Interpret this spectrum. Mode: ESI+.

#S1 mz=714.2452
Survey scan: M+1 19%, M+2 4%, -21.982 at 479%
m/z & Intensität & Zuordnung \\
714.243 & 999 & C26H45NNaO20+ (precursor) \\
568.185 & 154 & C20H35NNaO16+ \\
534.180 & 104 & C20H33NNaO14+ \\
388.121 & 82 & C14H23NNaO10+ \\
300.329 & 51 &  \\
244.080 & 18 & C8H15NNaO6+ \\
ID: Tentatively alpha-Fucp-(1->4)-[beta-Galp-(1->3)]-GlcpNAc-(1->2)-Manp, CC(=O)NC1C(OC2C(O)OC(CO)C(O)C2O)OC(CO)C(OC2OC(C)C(O)C(O)C2O)C1OC1OC(CO)C(O)C(O)C1O or a related isomer (C26H45NO20, [M+Na]+). Class: Organooxygen compounds. RT = 13.0 min.
Candidates for C26H45NO20 [M+Na]+, with the chance of each: Glycan A-Type II Tetrasaccharide, CC(=O)NC1C(OC2C(O)C(CO)OC(OC3C(CO)OC(O)C(O)C3O)C2OC2OC(C)C(O)C(O)C2O)OC(CO)C(O)C1O: 0.30; alpha-Fucp-(1->3)-[beta-Galp-(1->4)]-GlcpNAc-(1->2)-Manp, CC(=O)NC1C(OC2C(O)OC(CO)C(O)C2O)OC(CO)C(OC2OC(CO)C(O)C(O)C2O)C1OC1OC(C)C(O)C(O)C1O: 0.09; alpha-Galp-(1->3)-Galp-(1->4)-[alpha-Fucp-(1->3)]-GlcpNAc, CC(=O)NC1C(O)OC(CO)C(OC2OC(CO)C(O)C(OC3OC(CO)C(O)C(O)C3O)C2O)C1OC1OC(C)C(O)C(O)C1O: 0.07; alpha-Fucp-(1->4)-[beta-Galp-(1->3)]-GlcpNAc-(1->2)-Manp, CC(=O)NC1C(OC2C(O)OC(CO)C(O)C2O)OC(CO)C(OC2OC(C)C(O)C(O)C2O)C1OC1OC(CO)C(O)C(O)C1O: 0.06; other: 0.48

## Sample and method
Species: Homo sapiens
Acquired on: Thermo Q Exactive HF hybrid Orbitrap
Run details: time: infancy; material: feces; clinical group: peanut allergic; allergic infant: Allergic infant; chromatography: HILIC; SeQuant ZIC-pHILIC (150 x 2.1 mm,5um)
Data set: Stool global metabolite levels in peanut allergy (Part 2)
